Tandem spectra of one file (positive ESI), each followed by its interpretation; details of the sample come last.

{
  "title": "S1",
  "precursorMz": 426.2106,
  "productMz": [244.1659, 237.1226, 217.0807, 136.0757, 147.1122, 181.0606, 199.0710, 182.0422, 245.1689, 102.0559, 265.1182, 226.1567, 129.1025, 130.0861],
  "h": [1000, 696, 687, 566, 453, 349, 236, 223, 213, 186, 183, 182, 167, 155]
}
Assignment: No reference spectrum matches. No formula scored well. By mass alone: 102.0559 C4H8NO2+. Elutes at 127 s.

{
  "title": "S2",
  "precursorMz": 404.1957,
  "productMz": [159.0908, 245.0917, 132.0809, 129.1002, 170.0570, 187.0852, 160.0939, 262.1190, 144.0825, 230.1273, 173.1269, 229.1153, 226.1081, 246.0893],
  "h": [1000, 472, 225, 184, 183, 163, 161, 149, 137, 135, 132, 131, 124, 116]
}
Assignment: Tentative composition C19H26N5O5+. A better scan would help confirm this. Elutes at 128 s.
Structure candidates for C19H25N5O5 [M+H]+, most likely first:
- CC(N)C(=O)NC(C)C(=O)NC(Cc1c[nH]c2ccccc12)C(=O)NCC(=O)O (in silico) 0.14
- other 0.86
Annotated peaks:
- m/z 132.0809 C9H10N+
- m/z 159.0908 C10H11N2+
- m/z 170.0570 C6H8N3O3+
- m/z 230.1273 C13H16N3O+ loss of C6H10N2O4
- m/z 245.0917 C13H13N2O3+ loss of C6H13N3O2
- m/z 262.1190 C13H16N3O3+ loss of C6H10N2O2

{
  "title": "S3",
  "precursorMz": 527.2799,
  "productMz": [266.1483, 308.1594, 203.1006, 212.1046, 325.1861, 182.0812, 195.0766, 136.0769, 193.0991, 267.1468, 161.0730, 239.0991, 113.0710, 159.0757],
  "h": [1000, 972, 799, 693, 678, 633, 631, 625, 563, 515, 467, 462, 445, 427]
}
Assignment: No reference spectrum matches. No formula scored well. By mass alone: 113.0710 C5H9N2O+. Elutes at 134 s.

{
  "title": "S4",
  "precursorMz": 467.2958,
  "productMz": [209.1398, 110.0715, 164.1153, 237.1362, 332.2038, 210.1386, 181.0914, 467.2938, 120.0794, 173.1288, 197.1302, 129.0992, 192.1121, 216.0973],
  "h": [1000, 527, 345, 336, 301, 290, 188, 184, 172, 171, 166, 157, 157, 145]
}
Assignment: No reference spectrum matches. No formula scored well. Elutes at 135 s.

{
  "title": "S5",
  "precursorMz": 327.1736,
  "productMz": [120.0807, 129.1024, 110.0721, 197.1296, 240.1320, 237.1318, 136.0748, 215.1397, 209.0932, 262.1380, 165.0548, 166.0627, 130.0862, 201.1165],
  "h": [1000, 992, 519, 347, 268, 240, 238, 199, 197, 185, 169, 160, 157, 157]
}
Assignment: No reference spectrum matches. Formula candidates: C16H27N2O3S+ 0.18. Elutes at 138 s.

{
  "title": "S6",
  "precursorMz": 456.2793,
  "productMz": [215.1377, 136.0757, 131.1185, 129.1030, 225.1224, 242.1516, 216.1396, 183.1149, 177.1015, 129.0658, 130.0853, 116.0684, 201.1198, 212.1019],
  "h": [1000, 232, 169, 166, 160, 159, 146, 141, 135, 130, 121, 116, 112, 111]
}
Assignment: Tentative composition C21H38N5O6+. Elutes at 139 s.
Structure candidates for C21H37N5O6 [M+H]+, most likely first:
- Gln-Leu-Val-Pro, CC(C)CC(NC(=O)C(N)CCC(N)=O)C(=O)NC(C(=O)N1CCCC1C(=O)O)C(C)C 0.40
- other 0.60
Annotated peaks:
- m/z 129.0658 C5H9N2O2+
- m/z 130.0853 C6H12NO2+
- m/z 131.1185 C6H15N2O+
- m/z 136.0757 C8H10NO+
- m/z 177.1015 C10H13N2O+
- m/z 212.1019 C9H14N3O3+
- m/z 225.1224 C11H17N2O3+

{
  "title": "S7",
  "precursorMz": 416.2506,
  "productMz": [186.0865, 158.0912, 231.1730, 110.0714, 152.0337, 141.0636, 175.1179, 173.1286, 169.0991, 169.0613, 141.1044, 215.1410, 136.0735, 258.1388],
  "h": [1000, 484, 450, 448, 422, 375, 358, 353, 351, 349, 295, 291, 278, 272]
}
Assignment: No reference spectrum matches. No formula scored well. Elutes at 139 s.

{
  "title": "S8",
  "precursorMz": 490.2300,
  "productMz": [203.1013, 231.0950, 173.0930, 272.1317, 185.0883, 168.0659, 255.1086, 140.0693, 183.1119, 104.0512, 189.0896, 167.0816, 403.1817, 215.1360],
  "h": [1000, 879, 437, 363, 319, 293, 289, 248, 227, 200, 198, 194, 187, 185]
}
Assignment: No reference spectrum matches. No formula scored well. Elutes at 142 s.

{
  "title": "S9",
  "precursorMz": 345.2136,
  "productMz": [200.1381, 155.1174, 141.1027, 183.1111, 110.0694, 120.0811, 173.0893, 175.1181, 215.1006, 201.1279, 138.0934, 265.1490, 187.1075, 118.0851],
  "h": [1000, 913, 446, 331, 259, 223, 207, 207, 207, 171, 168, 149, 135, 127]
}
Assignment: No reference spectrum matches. No formula scored well. By mass alone: 118.0851 C5H12NO2+. Elutes at 145 s.

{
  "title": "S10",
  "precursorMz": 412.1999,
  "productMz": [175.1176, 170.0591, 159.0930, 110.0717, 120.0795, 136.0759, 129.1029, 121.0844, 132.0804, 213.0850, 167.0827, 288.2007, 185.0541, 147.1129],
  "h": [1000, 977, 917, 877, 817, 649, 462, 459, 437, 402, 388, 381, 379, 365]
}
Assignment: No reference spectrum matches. No formula scored well. By mass alone: 121.0844 C5H13O3+. Elutes at 146 s.

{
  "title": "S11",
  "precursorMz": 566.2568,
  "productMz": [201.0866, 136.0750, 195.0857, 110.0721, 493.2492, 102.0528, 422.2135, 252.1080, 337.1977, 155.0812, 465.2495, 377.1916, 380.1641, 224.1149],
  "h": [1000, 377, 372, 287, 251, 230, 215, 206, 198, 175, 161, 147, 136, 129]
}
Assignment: Tentative composition C24H36N7O9+. Elutes at 146 s.
Annotated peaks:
- m/z 110.0721 C5H8N3+
- m/z 136.0750 C8H10NO+
- m/z 155.0812 C7H11N2O2+
- m/z 465.2495 C21H33N6O6+ loss of C3H3NO3

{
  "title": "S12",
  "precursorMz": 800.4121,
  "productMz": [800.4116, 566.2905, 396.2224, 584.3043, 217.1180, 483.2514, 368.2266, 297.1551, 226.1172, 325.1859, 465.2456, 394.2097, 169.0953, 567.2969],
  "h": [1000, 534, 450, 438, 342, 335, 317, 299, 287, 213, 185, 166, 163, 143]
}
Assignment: Tentative composition C34H58N9O13+. Elutes at 149 s.

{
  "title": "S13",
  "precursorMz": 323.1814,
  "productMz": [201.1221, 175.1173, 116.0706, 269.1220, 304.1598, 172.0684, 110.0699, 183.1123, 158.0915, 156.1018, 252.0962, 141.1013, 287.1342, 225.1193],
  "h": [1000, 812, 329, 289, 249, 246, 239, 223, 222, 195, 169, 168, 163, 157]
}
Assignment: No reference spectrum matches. No formula scored well. By mass alone: 116.0706 C5H10NO2+. Elutes at 155 s.

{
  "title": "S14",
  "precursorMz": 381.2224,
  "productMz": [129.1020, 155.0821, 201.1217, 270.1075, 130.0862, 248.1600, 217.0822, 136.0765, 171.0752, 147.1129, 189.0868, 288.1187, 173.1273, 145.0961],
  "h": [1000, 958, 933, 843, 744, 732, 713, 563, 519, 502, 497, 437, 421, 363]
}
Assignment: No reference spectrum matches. No formula scored well. By mass alone: 145.0961 C6H13N2O2+. Elutes at 156 s.

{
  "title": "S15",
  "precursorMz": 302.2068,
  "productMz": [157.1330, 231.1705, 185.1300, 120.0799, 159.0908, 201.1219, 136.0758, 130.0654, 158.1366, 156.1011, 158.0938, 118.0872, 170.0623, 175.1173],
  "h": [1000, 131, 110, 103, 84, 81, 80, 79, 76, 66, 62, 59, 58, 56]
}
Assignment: Ion C14H28N3O4+, likely [M+H]+ of C14H27N3O4; structure open. Elutes at 156 s.
Structure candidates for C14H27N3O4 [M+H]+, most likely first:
- Ala-Ile-Val, CCC(C)C(NC(=O)C(C)N)C(=O)NC(C(=O)O)C(C)C 0.15
- Ala-Leu-Val, CC(C)CC(NC(=O)C(C)N)C(=O)NC(C(=O)O)C(C)C 0.14
- Leu-Ala-Val, CC(C)CC(N)C(=O)NC(C)C(=O)NC(C(=O)O)C(C)C 0.08
- other 0.63
Annotated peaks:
- m/z 118.0872 C5H12NO2+ loss of C9H16N2O2
- m/z 130.0654 C9H8N+ loss of C5H20N2O4
- m/z 136.0758 C8H10NO+ loss of C6H18N2O3
- m/z 156.1011 C8H14NO2+ loss of C6H14N2O2
- m/z 157.1330 C8H17N2O+ loss of C6H11NO3
- m/z 159.0908 C10H11N2+ loss of C4H17NO4
- m/z 185.1300 C9H17N2O2+ loss of C5H11NO2
- m/z 201.1219 C9H17N2O3+ loss of C5H11NO
- m/z 231.1705 C11H23N2O3+ loss of C3H5NO

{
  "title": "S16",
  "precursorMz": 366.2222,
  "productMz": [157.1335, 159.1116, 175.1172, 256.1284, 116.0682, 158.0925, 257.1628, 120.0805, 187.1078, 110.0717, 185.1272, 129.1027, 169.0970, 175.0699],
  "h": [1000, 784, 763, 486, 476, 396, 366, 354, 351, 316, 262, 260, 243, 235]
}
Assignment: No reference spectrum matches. No formula scored well. Elutes at 158 s.

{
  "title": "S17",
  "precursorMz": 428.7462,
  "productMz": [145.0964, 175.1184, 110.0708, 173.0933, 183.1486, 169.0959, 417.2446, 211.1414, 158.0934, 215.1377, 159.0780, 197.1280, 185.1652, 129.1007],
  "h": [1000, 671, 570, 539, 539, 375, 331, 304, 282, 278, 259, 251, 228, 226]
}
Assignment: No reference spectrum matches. No formula scored well. Elutes at 158 s.

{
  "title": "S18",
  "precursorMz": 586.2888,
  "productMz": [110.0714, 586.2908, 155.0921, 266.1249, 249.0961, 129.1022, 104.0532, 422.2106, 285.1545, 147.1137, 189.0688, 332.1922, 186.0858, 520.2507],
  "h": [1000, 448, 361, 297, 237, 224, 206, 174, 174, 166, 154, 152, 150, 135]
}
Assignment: Tentative composition C26H41N7NaO7+. Another ion of the same compound would help confirm this. Elutes at 162 s.
Annotated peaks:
- m/z 110.0714 C5H8N3+
- m/z 155.0921 C6H11N4O+
- m/z 586.2908 C26H41N7NaO7+ precursor

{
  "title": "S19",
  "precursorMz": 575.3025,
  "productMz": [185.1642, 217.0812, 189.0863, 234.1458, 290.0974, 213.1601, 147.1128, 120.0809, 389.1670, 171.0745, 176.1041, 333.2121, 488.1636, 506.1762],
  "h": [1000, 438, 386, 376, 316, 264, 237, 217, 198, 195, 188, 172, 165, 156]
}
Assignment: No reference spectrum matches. No formula scored well. Elutes at 164 s.

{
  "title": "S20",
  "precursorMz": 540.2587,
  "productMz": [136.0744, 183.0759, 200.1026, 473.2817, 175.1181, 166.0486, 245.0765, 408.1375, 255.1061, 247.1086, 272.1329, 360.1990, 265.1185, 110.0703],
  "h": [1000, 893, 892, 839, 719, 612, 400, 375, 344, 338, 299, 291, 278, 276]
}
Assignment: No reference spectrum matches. No formula scored well. Precursor loses C6H12O6 to 360.1990. Elutes at 164 s.

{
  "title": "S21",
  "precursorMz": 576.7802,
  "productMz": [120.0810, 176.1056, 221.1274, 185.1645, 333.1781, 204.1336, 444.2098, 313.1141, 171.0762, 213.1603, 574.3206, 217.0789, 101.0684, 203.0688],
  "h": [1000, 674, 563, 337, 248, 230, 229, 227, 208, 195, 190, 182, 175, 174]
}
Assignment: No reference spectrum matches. No formula scored well. Elutes at 166 s.

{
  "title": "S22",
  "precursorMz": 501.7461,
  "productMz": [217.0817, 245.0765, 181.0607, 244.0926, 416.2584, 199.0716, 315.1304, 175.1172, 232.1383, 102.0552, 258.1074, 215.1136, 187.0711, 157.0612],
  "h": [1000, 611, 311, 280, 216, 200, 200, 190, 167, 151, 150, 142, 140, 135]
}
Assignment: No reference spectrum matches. No formula scored well. By mass alone: 102.0552 C4H8NO2+. Elutes at 166 s.

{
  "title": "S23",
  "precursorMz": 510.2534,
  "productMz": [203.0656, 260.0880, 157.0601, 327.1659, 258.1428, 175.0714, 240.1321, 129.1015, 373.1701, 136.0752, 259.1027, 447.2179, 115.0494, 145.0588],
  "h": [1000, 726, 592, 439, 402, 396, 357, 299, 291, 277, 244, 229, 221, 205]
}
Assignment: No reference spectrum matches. No formula scored well. By mass alone: 115.0494 C4H7N2O2+. Elutes at 168 s.

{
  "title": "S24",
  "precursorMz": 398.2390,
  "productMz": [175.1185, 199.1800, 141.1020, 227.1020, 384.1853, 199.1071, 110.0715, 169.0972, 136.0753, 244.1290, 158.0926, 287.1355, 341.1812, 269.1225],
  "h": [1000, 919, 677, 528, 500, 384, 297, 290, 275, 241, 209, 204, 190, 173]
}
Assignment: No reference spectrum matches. No formula scored well. Elutes at 169 s.

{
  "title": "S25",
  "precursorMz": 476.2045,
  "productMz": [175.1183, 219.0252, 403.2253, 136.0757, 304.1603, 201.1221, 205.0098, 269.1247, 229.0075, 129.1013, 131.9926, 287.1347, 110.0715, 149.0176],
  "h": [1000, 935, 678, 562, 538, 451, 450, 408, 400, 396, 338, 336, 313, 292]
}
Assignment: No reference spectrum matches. No formula scored well. Elutes at 170 s.

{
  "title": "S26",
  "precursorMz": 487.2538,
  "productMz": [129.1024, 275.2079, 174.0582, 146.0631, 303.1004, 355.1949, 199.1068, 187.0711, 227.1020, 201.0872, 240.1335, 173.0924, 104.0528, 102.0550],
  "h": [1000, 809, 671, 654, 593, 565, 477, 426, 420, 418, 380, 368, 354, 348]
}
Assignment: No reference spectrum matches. No formula scored well. By mass alone: 102.0550 C4H8NO2+. Elutes at 171 s.

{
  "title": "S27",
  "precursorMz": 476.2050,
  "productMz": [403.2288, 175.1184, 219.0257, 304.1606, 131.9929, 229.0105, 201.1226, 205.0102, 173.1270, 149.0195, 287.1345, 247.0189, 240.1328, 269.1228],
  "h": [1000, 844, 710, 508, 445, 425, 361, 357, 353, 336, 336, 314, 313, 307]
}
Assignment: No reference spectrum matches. No formula scored well. Elutes at 174 s.

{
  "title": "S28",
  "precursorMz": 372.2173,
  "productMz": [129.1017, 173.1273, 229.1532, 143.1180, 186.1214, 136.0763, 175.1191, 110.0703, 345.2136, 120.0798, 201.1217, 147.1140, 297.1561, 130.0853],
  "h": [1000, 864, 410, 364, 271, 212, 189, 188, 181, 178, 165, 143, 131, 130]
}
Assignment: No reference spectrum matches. No formula scored well. Elutes at 174 s.

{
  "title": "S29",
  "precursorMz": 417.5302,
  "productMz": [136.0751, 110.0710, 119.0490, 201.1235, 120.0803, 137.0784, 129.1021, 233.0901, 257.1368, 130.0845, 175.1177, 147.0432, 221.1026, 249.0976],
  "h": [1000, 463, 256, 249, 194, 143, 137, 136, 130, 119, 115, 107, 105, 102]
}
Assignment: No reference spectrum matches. No formula scored well. Elutes at 175 s.

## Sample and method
Sample origin: Mus musculus
Acquired on: maXis
Study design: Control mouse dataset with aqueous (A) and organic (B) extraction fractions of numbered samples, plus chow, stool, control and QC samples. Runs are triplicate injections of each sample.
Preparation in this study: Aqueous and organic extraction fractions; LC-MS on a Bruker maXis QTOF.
Extract: aqueous
Study: Mouse dataset
